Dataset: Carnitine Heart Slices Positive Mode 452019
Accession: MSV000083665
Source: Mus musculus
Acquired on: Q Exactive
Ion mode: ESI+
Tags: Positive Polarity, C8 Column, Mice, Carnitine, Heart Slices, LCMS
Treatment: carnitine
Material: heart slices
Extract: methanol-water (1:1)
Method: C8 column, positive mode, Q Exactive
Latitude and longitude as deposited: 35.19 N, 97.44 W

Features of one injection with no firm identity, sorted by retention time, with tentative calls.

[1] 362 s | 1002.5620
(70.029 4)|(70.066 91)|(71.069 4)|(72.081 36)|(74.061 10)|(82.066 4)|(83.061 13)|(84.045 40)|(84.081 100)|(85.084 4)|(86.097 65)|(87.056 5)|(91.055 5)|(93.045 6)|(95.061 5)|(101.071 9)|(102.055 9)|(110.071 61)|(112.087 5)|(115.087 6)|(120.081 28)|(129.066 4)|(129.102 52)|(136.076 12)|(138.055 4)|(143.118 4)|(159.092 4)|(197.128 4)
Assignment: Fragments with one fitting formula: 120.081 C8H10N+, 115.087 C5H11N2O+, 112.087 C5H10N3+, 110.071 C5H8N3+, 102.055 C4H8NO2+, 101.071 C4H9N2O+, 93.045 C5H5N2+, 91.055 C7H7+, 87.056 C3H7N2O+, 86.097 C5H12N+, 84.081 C5H10N+, 84.045 C4H6NO+, 83.061 C4H7N2+, 74.061 C3H8NO+, 72.081 C4H10N+, 70.066 C4H8N+.

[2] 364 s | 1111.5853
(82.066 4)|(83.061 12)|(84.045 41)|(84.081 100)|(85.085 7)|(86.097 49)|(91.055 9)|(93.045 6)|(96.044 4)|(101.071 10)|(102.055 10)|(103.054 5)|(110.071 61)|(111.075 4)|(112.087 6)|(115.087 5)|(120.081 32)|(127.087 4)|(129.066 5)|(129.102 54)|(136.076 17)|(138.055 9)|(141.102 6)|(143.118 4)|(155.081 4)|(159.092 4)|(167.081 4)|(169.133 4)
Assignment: Fragments with one fitting formula: 120.081 C8H10N+, 115.087 C5H11N2O+, 112.087 C5H10N3+, 110.071 C5H8N3+, 102.055 C4H8NO2+, 101.071 C4H9N2O+, 93.045 C5H5N2+, 91.055 C7H7+, 86.097 C5H12N+, 84.081 C5H10N+, 84.045 C4H6NO+, 83.061 C4H7N2+.

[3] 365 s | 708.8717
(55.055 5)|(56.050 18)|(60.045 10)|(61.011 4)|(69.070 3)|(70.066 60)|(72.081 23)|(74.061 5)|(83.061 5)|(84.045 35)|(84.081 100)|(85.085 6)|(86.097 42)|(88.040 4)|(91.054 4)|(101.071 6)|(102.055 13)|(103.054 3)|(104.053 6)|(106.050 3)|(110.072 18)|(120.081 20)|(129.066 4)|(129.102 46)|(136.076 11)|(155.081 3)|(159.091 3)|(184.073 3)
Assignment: Fragments with one fitting formula: 120.081 C8H10N+, 110.072 C5H8N3+, 102.055 C4H8NO2+, 101.071 C4H9N2O+, 86.097 C5H12N+, 84.081 C5H10N+, 84.045 C4H6NO+, 74.061 C3H8NO+, 72.081 C4H10N+, 70.066 C4H8N+, 60.045 C2H6NO+, 56.050 C3H6N+, 55.055 C4H7+.

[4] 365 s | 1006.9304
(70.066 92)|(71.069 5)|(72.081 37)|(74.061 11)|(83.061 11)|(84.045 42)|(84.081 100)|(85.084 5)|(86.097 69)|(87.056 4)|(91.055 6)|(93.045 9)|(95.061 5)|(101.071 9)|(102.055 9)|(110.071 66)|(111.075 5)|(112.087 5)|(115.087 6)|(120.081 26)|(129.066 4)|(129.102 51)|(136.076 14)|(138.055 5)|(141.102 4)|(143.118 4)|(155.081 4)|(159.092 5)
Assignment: Fragments with one fitting formula: 120.081 C8H10N+, 115.087 C5H11N2O+, 110.071 C5H8N3+, 102.055 C4H8NO2+, 101.071 C4H9N2O+, 95.061 C5H7N2+, 93.045 C5H5N2+, 91.055 C7H7+, 86.097 C5H12N+, 84.081 C5H10N+, 84.045 C4H6NO+, 83.061 C4H7N2+, 74.061 C3H8NO+, 72.081 C4H10N+, 70.066 C4H8N+.

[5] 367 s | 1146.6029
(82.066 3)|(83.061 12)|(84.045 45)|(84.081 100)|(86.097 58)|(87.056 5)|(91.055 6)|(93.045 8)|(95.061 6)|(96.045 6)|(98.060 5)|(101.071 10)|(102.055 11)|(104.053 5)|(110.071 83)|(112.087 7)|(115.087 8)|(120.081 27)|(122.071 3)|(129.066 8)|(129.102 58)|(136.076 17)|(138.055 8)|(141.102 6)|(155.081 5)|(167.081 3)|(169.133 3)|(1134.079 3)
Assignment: Fragments with one fitting formula: 129.066 C5H9N2O2+, 120.081 C8H10N+, 115.087 C5H11N2O+, 112.087 C5H10N3+, 110.071 C5H8N3+, 102.055 C4H8NO2+, 101.071 C4H9N2O+, 96.045 C5H6NO+, 95.061 C5H7N2+, 93.045 C5H5N2+, 91.055 C7H7+, 87.056 C3H7N2O+, 86.097 C5H12N+, 84.081 C5H10N+, 84.045 C4H6NO+, 83.061 C4H7N2+.

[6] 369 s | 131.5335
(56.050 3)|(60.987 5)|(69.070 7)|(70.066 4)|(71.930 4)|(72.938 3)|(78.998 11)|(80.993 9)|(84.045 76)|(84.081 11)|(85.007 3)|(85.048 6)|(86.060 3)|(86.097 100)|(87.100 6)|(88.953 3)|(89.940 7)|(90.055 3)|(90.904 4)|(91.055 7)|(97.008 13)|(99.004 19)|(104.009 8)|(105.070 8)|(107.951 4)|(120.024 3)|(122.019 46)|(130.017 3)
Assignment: Unknown.

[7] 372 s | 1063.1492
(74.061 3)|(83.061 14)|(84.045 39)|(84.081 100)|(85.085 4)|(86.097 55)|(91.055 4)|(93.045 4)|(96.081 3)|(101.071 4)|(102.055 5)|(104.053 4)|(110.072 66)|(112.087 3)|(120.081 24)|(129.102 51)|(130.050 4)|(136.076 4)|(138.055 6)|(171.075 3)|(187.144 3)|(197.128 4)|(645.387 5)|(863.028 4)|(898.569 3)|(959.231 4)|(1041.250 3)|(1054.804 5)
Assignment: Fragments with one fitting formula: 120.081 C8H10N+, 86.097 C5H12N+, 84.081 C5H10N+, 84.045 C4H6NO+, 83.061 C4H7N2+.

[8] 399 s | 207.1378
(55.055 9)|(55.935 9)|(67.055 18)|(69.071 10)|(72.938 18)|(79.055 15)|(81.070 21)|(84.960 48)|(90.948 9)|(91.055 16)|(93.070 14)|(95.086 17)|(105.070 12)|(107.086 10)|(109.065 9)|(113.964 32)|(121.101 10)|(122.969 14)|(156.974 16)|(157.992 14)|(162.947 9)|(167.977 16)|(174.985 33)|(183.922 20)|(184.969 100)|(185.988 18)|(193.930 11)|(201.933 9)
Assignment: Ion formula probably C13H19O2+. The call may need more than this one scan. Some main peaks are unassigned, so the spectrum may be mixed.
